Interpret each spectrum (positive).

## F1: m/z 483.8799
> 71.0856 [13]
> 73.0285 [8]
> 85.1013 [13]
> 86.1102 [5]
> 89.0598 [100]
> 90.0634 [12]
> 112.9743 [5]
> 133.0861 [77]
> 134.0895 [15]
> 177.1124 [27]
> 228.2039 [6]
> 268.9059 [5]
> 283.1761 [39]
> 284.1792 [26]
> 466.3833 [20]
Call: Small ions: 133.0861 C6H13O3+, 89.0598 C4H9O2+, 85.1013 C6H13+, 73.0285 C3H5O2+, 71.0856 C5H11+. Possible markers: 133.0861 (polyethylene glycol unit), 89.0598 (polyethylene glycol unit). The spectrum may be mixed. Retention time: 14.9 min. Energy setting: 35.

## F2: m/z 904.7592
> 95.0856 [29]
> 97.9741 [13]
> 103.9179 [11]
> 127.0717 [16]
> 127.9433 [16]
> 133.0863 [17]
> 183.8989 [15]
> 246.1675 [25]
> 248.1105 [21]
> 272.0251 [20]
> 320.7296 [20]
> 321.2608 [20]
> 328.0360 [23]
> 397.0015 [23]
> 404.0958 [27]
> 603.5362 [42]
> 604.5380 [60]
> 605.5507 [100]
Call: Small ions: 133.0863 C6H13O3+, 95.0856 C7H11+. Possible markers: 133.0863 (polyethylene glycol unit). The spectrum may be mixed. Retention time: 15.0 min. Energy setting: 35.

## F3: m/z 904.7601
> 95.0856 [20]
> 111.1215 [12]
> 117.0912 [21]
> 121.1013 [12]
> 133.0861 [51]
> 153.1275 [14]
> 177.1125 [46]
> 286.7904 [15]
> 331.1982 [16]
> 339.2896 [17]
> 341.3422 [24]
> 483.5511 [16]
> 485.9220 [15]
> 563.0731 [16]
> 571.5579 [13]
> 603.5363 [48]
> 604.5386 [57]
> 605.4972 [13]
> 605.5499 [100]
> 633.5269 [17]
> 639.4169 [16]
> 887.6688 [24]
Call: Small ions: 153.1275 C10H17O+, 133.0861 C6H13O3+, 117.0912 C6H13O2+, 95.0856 C7H11+. Possible markers: 133.0861 (polyethylene glycol unit). The spectrum may be mixed. Retention time: 14.9 min. Energy setting: 35.

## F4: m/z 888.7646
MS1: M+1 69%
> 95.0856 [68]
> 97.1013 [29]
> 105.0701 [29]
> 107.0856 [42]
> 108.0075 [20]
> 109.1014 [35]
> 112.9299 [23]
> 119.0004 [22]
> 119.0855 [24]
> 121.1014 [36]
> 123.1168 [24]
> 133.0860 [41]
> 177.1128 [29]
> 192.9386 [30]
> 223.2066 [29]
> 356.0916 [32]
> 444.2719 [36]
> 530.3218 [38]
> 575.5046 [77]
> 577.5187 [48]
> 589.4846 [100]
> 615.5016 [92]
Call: The ion is C55H102NO7+. Likely class: Glycerolipids. A better scan would help confirm this. Retention time: 14.9 min. Energy setting: 35.
Peak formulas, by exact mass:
- 95.0856 C7H11+
- 97.1013 C7H13+
- 105.0701 C8H9+
- 107.0856 C8H11+
- 109.1014 C8H13+
- 119.0855 C9H11+
- 123.1168 C9H15+
- 223.2066 C15H27O+
- 575.5046 C37H67O4+
- 577.5187 C37H69O4+
- 589.4846 C37H65O5+

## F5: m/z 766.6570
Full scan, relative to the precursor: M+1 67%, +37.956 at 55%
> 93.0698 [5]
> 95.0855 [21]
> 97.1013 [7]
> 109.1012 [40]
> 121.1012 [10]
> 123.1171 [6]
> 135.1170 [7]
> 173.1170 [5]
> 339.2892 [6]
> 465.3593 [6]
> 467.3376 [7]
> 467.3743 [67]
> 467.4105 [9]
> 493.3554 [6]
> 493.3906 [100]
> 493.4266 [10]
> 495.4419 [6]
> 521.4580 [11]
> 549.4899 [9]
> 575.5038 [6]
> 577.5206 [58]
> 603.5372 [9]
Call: Tentative composition C46H88NO7+. Retention time: 15.0 min. Energy setting: 35.
Peak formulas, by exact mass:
- 93.0698 C7H9+
- 95.0855 C7H11+
- 97.1013 C7H13+
- 109.1012 C8H13+
- 123.1171 C9H15+
- 173.1170 C9H17O3+
- 339.2892 C21H39O3+
- 465.3593 C28H49O5+
- 467.3376 C27H47O6+
- 467.3743 C28H51O5+
- 467.4105 C29H55O4+
- 493.3906 C30H53O5+
- 493.4266 C31H57O4+
- 495.4419 C31H59O4+
- 521.4580 C33H61O4+
- 549.4899 C35H65O4+
- 575.5038 C37H67O4+
- 577.5206 C37H69O4+
- 603.5372 C39H71O4+

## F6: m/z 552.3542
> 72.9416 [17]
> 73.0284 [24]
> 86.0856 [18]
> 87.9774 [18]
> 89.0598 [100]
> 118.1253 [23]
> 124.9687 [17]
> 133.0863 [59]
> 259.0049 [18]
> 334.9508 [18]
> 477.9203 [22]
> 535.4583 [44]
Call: Tentative composition C30H50NO8+. The spectrum may be mixed. Retention time: 14.9 min. Energy setting: 35.

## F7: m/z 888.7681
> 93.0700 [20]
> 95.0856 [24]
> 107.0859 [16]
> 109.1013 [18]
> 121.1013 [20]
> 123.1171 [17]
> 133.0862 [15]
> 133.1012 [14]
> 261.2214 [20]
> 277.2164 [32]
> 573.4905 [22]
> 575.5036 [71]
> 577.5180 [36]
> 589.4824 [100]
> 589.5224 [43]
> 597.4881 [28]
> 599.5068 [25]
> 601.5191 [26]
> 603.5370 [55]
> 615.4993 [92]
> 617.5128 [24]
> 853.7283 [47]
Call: Tentative composition C55H102NO7+. Retention time: 14.9 min. Energy setting: 35.
Peak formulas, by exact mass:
- 93.0700 C7H9+
- 95.0856 C7H11+
- 107.0859 C8H11+
- 109.1013 C8H13+
- 123.1171 C9H15+
- 133.1012 C10H13+
- 261.2214 C18H29O+
- 277.2164 C18H29O2+
- 573.4905 C37H65O4+
- 575.5036 C37H67O4+
- 577.5180 C37H69O4+
- 589.4824 C37H65O5+
- 601.5191 C39H69O4+
- 603.5370 C39H71O4+
- 615.4993 C39H67O5+
- 617.5128 C39H69O5+
- 853.7283 C55H97O6+ (H2O + NH3 lost)

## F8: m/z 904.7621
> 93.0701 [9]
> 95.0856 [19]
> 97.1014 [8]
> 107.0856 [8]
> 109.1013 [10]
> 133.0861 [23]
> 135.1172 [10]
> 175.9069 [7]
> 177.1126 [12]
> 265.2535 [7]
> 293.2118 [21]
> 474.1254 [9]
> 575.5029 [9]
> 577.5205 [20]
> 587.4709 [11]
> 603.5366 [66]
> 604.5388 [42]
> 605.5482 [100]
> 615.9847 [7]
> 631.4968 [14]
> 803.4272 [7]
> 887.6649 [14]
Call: Tentative composition C55H102NO8+. The spectrum may be mixed. Retention time: 14.9 min. Energy setting: 35.
Peak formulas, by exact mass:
- 93.0701 C7H9+
- 95.0856 C7H11+
- 97.1014 C7H13+
- 107.0856 C8H11+
- 109.1013 C8H13+
- 265.2535 C18H33O+
- 293.2118 C18H29O3+
- 575.5029 C37H67O4+
- 577.5205 C37H69O4+
- 603.5366 C39H71O4+
- 605.5482 C39H73O4+

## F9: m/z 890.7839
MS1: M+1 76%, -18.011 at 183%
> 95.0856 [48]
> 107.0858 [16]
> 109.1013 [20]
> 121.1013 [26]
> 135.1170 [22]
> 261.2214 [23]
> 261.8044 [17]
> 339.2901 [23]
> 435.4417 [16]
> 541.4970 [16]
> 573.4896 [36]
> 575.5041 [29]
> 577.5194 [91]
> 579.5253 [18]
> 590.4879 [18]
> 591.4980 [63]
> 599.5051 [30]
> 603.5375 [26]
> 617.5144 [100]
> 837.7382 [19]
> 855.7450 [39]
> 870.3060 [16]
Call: Tentative composition C55H104NO7+. Retention time: 14.9 min. Energy setting: 35.
Peak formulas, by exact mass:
- 95.0856 C7H11+
- 107.0858 C8H11+
- 109.1013 C8H13+
- 261.2214 C18H29O+
- 339.2901 C21H39O3+
- 541.4970 C37H65O2+
- 573.4896 C37H65O4+
- 575.5041 C37H67O4+
- 577.5194 C37H69O4+
- 591.4980 C37H67O5+
- 603.5375 C39H71O4+
- 617.5144 C39H69O5+
- 855.7450 C55H99O6+ (H2O + NH3 lost)

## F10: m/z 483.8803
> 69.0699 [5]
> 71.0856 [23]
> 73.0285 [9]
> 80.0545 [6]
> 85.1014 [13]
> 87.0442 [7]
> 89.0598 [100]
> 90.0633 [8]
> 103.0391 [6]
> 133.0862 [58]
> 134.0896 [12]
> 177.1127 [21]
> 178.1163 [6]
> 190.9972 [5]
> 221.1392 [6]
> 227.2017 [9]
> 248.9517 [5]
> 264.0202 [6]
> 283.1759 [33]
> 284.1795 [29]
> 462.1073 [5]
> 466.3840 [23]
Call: Small ions: 133.0862 C6H13O3+, 103.0391 C4H7O3+, 89.0598 C4H9O2+, 87.0442 C4H7O2+, 85.1014 C6H13+, 73.0285 C3H5O2+, 71.0856 C5H11+, 69.0699 C5H9+. Possible markers: 133.0862 (polyethylene glycol unit), 89.0598 (polyethylene glycol unit). The spectrum may be mixed. Retention time: 14.9 min. Energy setting: 35.

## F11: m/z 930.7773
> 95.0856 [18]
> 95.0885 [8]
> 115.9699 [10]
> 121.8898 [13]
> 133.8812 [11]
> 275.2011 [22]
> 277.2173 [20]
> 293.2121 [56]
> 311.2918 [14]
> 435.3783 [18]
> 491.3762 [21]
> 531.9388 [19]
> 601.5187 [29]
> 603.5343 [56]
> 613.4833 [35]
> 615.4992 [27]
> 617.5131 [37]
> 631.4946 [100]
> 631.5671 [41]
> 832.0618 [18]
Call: Tentative composition C57H104NO8+. The spectrum may be mixed. Retention time: 14.9 min. Energy setting: 35.
Peak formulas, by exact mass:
- 95.0856 C7H11+
- 275.2011 C18H27O2+
- 277.2173 C18H29O2+
- 293.2121 C18H29O3+
- 491.3762 C33H49NO2+•
- 601.5187 C39H69O4+
- 603.5343 C39H71O4+
- 613.4833 C39H65O5+
- 615.4992 C39H67O5+
- 617.5131 C39H69O5+
- 631.4946 C39H67O6+
- 631.5671 C41H75O4+

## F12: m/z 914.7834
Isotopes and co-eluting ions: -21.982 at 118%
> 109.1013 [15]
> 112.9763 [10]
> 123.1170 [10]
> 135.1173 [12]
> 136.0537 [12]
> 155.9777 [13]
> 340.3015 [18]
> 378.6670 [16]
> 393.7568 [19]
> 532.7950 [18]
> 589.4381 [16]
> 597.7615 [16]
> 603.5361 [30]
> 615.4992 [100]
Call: Small ions: 123.1170 C9H15+, 109.1013 C8H13+. Retention time: 14.9 min. Energy setting: 35.

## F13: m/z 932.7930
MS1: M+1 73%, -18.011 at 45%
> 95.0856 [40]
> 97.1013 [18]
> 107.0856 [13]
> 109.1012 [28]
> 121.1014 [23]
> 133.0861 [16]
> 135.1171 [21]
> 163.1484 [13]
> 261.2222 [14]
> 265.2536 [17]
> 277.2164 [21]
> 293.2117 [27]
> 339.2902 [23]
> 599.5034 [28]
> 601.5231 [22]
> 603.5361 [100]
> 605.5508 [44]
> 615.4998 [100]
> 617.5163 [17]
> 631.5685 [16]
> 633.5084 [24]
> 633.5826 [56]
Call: Ion C57H106NO8+, likely [M+NH4]+ of C57H102O8; structure open. Likely class: Glycerolipids. Retention time: 14.9 min. Energy setting: 35.
Peak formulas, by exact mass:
- 95.0856 C7H11+
- 97.1013 C7H13+
- 107.0856 C8H11+
- 109.1012 C8H13+
- 163.1484 C12H19+
- 261.2222 C18H29O+
- 265.2536 C18H33O+
- 277.2164 C18H29O2+
- 293.2117 C18H29O3+
- 339.2902 C21H39O3+
- 599.5034 C39H67O4+
- 603.5361 C39H71O4+
- 605.5508 C39H73O4+
- 615.4998 C39H67O5+
- 617.5163 C39H69O5+
- 631.5685 C41H75O4+
- 633.5084 C39H69O6+
- 633.5826 C41H77O4+

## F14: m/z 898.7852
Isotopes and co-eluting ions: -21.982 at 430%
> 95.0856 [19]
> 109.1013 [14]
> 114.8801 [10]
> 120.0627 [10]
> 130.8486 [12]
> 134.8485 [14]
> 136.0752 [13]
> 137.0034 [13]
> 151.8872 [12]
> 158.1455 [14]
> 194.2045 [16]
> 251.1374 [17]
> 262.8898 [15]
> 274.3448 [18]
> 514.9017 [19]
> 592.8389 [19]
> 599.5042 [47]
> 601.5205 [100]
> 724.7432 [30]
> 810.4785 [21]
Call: The ion is C55H105NNaO6+. Another ion of the same compound would help confirm this. Retention time: 14.9 min. Energy setting: 35.

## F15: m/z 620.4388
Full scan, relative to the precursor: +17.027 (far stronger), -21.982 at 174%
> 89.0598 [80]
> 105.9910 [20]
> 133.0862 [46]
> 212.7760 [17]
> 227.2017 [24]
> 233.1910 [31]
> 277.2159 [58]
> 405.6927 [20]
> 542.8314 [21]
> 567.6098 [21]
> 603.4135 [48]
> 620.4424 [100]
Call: Small ions: 133.0862 C6H13O3+, 89.0598 C4H9O2+. Possible markers: 133.0862 (polyethylene glycol unit), 89.0598 (polyethylene glycol unit). Retention time: 15.0 min. Energy setting: 35.

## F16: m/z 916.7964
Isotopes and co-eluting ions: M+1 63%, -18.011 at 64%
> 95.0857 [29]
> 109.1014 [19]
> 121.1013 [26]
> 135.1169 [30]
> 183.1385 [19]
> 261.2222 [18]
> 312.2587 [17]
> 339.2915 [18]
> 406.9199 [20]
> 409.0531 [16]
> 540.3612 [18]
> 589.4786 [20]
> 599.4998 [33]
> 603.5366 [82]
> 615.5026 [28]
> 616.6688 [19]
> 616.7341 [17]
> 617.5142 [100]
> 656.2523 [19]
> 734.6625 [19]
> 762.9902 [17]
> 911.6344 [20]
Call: Tentative composition C57H106NO7+. Retention time: 15.0 min. Energy setting: 35.
Peak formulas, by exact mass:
- 95.0857 C7H11+
- 109.1014 C8H13+
- 183.1385 C11H19O2+
- 261.2222 C18H29O+
- 339.2915 C24H37N+•
- 603.5366 C39H71O4+
- 617.5142 C39H69O5+

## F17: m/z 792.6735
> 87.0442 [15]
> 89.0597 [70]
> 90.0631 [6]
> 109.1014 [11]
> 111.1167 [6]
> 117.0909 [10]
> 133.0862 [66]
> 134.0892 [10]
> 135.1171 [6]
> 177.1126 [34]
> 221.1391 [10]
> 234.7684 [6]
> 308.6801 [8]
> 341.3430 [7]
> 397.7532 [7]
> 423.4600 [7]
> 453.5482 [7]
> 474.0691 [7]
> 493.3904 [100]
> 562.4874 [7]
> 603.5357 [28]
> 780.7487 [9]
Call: Tentative composition C48H90NO7+. The spectrum may be mixed. Retention time: 15.0 min. Energy setting: 35.
Peak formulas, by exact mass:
- 87.0442 C4H7O2+
- 109.1014 C8H13+
- 111.1167 C8H15+
- 117.0909 C6H13O2+
- 341.3430 C22H45O2+
- 493.3904 C30H53O5+
- 603.5357 C39H71O4+

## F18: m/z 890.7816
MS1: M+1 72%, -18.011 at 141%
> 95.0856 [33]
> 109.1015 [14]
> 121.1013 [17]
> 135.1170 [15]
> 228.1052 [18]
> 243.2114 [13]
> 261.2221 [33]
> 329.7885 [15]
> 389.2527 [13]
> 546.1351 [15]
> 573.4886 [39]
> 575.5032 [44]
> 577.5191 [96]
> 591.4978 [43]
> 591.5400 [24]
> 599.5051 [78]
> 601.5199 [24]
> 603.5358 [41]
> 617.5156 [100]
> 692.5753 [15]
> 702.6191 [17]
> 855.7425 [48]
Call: Ion C55H104NO7+, likely [M+NH4]+ of C55H100O7; structure open. Likely class: Glycerolipids. Retention time: 15.0 min. Energy setting: 35.
Peak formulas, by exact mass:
- 95.0856 C7H11+
- 109.1015 C8H13+
- 243.2114 C18H27+
- 261.2221 C18H29O+
- 389.2527 C20H37O7+
- 573.4886 C37H65O4+
- 575.5032 C37H67O4+
- 577.5191 C37H69O4+
- 591.4978 C37H67O5+
- 601.5199 C39H69O4+
- 603.5358 C39H71O4+
- 617.5156 C39H69O5+
- 702.6191 C45H82O5+•
- 855.7425 C55H99O6+ (H2O + NH3 lost)

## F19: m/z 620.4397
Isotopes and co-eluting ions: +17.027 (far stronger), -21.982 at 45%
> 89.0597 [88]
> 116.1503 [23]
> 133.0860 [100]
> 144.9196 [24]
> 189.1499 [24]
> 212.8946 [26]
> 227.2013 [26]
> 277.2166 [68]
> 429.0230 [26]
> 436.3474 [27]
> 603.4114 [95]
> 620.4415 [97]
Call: Losses from the precursor: NH3 to 603.4114. Small ions: 133.0860 C6H13O3+, 89.0597 C4H9O2+. Possible markers: 133.0860 (polyethylene glycol unit), 89.0597 (polyethylene glycol unit). Retention time: 14.9 min. Energy setting: 35.

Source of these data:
Organism or sample type: Homo sapiens
MS platform: Obitrap ID-X Tribrid
Study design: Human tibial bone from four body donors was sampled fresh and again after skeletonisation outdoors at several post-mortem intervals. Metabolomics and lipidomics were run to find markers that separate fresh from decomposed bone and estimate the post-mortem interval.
This injection: time: 2-10 days (fresh, pre-placement); material: tibial bone; method: reversed-phase C18, positive ESI, lipidomics; decomposition stage: Fresh; clinical group: deceased body donor
Title: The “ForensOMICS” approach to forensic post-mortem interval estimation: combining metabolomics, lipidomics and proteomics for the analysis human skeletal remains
